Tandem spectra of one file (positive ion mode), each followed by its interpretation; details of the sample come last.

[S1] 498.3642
mz 83.086 abund 58
mz 85.101 abund 65 "C6H13+"
mz 89.059 abund 792
mz 95.083 abund 71
mz 125.129 abund 58
mz 133.086 abund 545
mz 177.113 abund 220
mz 188.100 abund 87
mz 199.125 abund 86
mz 210.116 abund 159 "C8H20NO3S+"
mz 231.181 abund 56
mz 239.234 abund 72
mz 243.151 abund 125
mz 255.272 abund 55
mz 283.173 abund 160 "C16H27O2S+"
mz 283.264 abund 1000 "C18H35O2+"
mz 284.269 abund 192
mz 285.279 abund 77 "C18H37O2+"
mz 377.218 abund 62
mz 435.290 abund 63 "C26H43O3S+ (loss of C2H9NO)"
mz 479.397 abund 922
mz 480.398 abund 276
mz 489.857 abund 111
mz 492.332 abund 70
mz 495.332 abund 107
mz 496.322 abund 166
mz 496.423 abund 427
mz 496.814 abund 180
Identity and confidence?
Ion formula probably C28H52NO4S+. This scan alone may not settle the call. Estimated probability 0.70. Observed at 442 s.

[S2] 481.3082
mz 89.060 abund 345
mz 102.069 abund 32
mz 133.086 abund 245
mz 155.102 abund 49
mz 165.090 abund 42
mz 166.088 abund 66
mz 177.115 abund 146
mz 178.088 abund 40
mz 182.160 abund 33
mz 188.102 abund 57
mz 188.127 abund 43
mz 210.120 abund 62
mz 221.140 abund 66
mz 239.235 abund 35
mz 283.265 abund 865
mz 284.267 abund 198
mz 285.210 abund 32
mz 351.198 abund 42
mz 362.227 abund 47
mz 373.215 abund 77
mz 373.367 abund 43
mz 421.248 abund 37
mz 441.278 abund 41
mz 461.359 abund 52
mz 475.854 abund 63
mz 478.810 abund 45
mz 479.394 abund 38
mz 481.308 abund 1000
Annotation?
Low-mass fragments fit 89.060 C4H9O2+. Commonly read as 89.060 (polyethylene glycol unit), though other structures fit. No confident formula. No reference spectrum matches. Observed at 443 s.

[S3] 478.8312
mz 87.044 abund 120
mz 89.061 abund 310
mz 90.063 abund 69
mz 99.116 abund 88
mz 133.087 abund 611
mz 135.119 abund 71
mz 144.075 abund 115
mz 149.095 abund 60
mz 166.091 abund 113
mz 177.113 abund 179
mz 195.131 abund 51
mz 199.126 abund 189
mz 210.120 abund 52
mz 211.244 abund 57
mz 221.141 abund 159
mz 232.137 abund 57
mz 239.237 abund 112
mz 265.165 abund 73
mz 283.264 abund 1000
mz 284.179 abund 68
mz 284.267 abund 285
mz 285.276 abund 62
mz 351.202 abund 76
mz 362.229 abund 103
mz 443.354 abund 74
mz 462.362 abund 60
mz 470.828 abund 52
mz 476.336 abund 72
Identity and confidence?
Low-mass fragments fit 99.116 C7H15+, 89.061 C4H9O2+, 87.044 C4H7O2+. Commonly read as 89.061 (polyethylene glycol unit), though other structures fit. No confident formula. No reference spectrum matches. Observed at 443 s.

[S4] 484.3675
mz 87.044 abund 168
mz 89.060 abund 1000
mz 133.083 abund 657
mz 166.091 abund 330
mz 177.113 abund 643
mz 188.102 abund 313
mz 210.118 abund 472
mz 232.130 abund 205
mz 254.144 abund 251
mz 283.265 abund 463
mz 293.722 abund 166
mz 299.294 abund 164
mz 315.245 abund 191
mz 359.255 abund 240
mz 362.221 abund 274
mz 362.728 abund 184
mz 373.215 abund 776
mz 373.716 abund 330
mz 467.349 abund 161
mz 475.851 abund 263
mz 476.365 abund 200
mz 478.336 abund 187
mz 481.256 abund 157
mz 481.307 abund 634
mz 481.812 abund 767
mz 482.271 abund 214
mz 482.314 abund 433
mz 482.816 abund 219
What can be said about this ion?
Low-mass fragments fit 89.060 C4H9O2+, 87.044 C4H7O2+. Commonly read as 89.060 (polyethylene glycol unit), though other structures fit. No confident formula. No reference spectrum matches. Observed at 443 s.

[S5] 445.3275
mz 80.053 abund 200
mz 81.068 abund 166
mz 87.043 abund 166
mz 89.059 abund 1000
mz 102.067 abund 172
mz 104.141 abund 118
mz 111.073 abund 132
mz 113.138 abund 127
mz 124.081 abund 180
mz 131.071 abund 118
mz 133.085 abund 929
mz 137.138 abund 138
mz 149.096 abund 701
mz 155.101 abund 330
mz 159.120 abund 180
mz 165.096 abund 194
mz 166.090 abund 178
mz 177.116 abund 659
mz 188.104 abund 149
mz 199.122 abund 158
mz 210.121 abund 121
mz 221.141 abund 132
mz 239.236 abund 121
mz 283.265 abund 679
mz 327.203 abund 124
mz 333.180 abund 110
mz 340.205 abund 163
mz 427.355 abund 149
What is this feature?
Low-mass fragments fit 89.059 C4H9O2+, 87.043 C4H7O2+. Commonly read as 89.059 (polyethylene glycol unit), though other structures fit. No confident formula. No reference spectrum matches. Observed at 444 s.

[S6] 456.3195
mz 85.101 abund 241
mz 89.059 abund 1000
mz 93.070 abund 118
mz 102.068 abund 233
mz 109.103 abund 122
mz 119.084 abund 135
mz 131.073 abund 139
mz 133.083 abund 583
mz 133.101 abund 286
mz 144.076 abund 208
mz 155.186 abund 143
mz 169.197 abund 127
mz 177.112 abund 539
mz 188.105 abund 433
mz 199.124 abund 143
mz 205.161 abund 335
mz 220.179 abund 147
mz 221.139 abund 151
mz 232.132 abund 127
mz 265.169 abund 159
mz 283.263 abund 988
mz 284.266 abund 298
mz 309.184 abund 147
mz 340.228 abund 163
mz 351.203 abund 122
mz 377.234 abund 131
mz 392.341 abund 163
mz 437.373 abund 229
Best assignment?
Low-mass fragments fit 144.076 C5H10N3O2+, 93.070 C7H9+, 89.059 C4H9O2+, 85.101 C6H13+. Commonly read as 89.059 (polyethylene glycol unit), though other structures fit. No confident formula. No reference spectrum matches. Observed at 444 s.

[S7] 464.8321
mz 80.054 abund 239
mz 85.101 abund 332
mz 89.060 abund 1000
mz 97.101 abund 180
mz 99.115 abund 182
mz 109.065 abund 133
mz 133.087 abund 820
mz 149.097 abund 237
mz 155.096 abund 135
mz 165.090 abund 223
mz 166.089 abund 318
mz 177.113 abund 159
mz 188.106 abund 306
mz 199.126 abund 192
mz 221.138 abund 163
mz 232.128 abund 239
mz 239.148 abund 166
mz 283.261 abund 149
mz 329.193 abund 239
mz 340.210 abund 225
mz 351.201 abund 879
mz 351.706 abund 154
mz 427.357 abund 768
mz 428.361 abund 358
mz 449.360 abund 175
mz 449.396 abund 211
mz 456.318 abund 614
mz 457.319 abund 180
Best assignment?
Low-mass fragments fit 149.097 C10H13O+, 97.101 C7H13+, 89.060 C4H9O2+, 85.101 C6H13+. Commonly read as 89.060 (polyethylene glycol unit), though other structures fit. No confident formula. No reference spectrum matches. Observed at 445 s.

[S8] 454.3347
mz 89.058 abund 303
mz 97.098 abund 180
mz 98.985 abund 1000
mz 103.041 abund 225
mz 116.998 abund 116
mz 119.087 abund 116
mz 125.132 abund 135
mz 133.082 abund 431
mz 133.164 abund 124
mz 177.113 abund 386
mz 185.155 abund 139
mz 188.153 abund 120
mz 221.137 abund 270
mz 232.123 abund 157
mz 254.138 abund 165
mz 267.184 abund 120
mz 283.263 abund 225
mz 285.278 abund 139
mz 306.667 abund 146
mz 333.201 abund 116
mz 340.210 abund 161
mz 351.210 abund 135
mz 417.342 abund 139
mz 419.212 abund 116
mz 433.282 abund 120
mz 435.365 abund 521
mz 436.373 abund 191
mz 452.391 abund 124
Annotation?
Ion formula probably C29H44NO3+. This scan alone may not settle the call. Some main peaks are unassigned, so the spectrum may be mixed. Observed at 445 s.

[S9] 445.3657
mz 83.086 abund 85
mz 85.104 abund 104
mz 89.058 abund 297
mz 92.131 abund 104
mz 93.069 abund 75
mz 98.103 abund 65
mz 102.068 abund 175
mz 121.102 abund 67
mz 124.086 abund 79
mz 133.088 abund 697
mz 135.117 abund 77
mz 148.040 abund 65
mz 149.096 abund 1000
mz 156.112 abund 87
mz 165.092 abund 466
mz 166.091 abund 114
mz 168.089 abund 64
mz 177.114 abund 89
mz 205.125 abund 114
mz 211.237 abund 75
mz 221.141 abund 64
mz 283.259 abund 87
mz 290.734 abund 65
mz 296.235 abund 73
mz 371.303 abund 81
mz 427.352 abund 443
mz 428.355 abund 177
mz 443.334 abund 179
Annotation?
The ion is C29H49O3+. This scan alone may not settle the call. Observed at 446 s.

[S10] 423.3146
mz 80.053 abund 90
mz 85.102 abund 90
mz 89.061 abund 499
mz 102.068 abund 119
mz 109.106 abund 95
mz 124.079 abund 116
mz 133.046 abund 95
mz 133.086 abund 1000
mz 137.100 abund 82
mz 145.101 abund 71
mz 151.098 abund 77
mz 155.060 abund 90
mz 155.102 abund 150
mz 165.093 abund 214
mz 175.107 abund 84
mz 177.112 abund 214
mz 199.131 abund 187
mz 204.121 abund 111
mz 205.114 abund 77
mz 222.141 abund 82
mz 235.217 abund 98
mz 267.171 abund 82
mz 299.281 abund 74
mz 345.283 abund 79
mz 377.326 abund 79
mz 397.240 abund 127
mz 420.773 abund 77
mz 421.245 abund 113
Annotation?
Low-mass fragments fit 145.101 C11H13+, 85.102 C6H13+. No confident formula. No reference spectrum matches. Observed at 446 s.

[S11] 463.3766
mz 89.062 abund 30
mz 135.113 abund 35
mz 136.086 abund 32
mz 137.094 abund 32
mz 139.073 abund 37
mz 149.097 abund 122
mz 165.091 abund 598 "C10H13O2+"
mz 166.094 abund 67
mz 177.092 abund 65
mz 191.106 abund 93 "C12H15O2+"
mz 205.123 abund 89 "C13H17O2+"
mz 206.123 abund 42
mz 219.137 abund 35
mz 283.264 abund 44 "C18H35O2+"
mz 345.286 abund 37
mz 427.358 abund 1000 "C29H47O2+ (loss of 2 H2O)"
mz 428.359 abund 186
mz 429.366 abund 52
mz 445.357 abund 35
What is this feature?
The ion is C29H51O4+. This scan alone may not settle the call. Estimated probability 0.93. Observed at 447 s.

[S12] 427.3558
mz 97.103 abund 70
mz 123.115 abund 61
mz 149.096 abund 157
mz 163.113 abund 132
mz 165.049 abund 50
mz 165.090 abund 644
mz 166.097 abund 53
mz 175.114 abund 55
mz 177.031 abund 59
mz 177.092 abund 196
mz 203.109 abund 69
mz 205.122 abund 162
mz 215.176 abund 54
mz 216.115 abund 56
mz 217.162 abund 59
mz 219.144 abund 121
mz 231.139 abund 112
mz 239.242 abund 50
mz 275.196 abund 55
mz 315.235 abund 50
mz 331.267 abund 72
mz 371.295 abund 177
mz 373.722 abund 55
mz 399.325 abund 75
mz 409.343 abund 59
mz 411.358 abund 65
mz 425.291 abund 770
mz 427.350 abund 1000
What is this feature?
Low-mass fragments fit 149.096 C10H13O+. No confident formula. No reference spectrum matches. Observed at 448 s.

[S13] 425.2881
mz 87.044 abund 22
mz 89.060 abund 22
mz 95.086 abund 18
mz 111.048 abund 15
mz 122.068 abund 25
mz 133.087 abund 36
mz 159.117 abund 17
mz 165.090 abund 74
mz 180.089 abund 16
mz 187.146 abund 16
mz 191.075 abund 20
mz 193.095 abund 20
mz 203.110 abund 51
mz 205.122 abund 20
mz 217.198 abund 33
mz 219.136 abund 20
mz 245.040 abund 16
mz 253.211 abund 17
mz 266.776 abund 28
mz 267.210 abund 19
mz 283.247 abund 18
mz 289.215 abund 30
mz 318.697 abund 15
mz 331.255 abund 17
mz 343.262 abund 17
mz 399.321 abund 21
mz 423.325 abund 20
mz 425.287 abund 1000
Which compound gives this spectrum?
Ion formula probably C22H42NaO6+. This scan alone may not settle the call. Observed at 450 s.

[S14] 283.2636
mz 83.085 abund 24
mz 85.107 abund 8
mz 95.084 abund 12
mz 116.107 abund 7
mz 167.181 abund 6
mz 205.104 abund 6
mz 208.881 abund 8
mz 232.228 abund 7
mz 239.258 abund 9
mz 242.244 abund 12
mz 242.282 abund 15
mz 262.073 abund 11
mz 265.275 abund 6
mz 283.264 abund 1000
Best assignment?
Ion formula probably C18H35O2+. May be an in-source fragment. Observed at 450 s.

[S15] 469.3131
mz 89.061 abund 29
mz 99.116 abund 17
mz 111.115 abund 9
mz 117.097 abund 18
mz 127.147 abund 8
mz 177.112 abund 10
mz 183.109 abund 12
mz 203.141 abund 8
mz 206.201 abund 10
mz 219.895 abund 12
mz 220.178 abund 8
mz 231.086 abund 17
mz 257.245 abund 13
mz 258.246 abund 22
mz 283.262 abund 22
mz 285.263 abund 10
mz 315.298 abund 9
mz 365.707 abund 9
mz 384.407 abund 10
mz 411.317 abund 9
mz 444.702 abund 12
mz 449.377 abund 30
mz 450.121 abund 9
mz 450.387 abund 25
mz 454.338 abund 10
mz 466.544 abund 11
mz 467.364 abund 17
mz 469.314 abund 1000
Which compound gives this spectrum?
Ion formula probably C24H46NaO7+. This ion alone may not settle the call. Observed at 450 s.

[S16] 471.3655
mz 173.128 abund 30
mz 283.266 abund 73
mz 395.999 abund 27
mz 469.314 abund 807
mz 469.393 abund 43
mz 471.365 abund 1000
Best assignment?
Ion formula probably C27H51O6+. This scan alone may not settle the call. Observed at 452 s.

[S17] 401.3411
mz 97.102 abund 45 "C7H13+"
mz 111.117 abund 51 "C8H15+"
mz 123.116 abund 56 "C9H15+"
mz 131.078 abund 65
mz 137.060 abund 1000 "C8H9O2+"
mz 138.061 abund 105
mz 149.062 abund 62
mz 151.059 abund 45
mz 151.074 abund 65 "C9H11O2+"
mz 166.080 abund 44
mz 177.091 abund 339 "C11H13O2+"
mz 178.099 abund 36
mz 184.138 abund 49
mz 190.169 abund 62
mz 205.123 abund 40
mz 233.152 abund 56 "C15H21O2+"
mz 254.153 abund 42
mz 263.274 abund 34
mz 269.248 abund 40
mz 271.236 abund 49
mz 275.197 abund 53
mz 276.201 abund 44
mz 283.264 abund 296
mz 309.175 abund 54
mz 311.295 abund 65 "C20H39O2+ (loss of C7H6)"
mz 384.325 abund 38
mz 399.303 abund 51
mz 401.341 abund 198 "precursor"
Best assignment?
C27H45O2+; most likely C27H44O2 as [M+H]+. No structure assigned. This scan alone may not settle the call. Estimated probability 0.78. Observed at 453 s.
Possible structures for C27H44O2 [M+H]+ (probability): 19% CC(=CCCC(C)CCCC1(C)CCc2cc(O)cc(C)c2O1)CCCC(C)C; 13% CC(=CCCC1(C)CCc2cc(O)cc(C)c2O1)CCCC(C)CCCC(C)C; 9% CC(C)=CCCC(C)CCCC(C)CCCC1(C)CCc2cc(O)cc(C)c2O1; 6% Cc1cc(O)cc2c1OC(C)(C=CCC(C)CCCC(C)CCCC(C)C)CC2; 53% something else

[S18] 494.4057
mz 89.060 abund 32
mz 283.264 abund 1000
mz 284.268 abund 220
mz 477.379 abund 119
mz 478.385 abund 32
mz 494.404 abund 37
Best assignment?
The ion is C26H56NO7+. Some main peaks are unassigned, so the spectrum may be mixed. Observed at 454 s.

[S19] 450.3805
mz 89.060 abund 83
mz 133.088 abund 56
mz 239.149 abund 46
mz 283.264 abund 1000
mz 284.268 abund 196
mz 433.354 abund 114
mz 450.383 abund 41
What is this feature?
The ion is C24H52NO6+. Some main peaks are unassigned, so the spectrum may be mixed. Observed at 457 s.

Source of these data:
Species: Homo sapiens
Mass spectrometer: maXis impact HD
Extract: 90% ethanol-water
Material: stool (fecal swab)
Method: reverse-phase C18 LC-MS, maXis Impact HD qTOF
Title: American Gut Phase 1 - Metabolomics
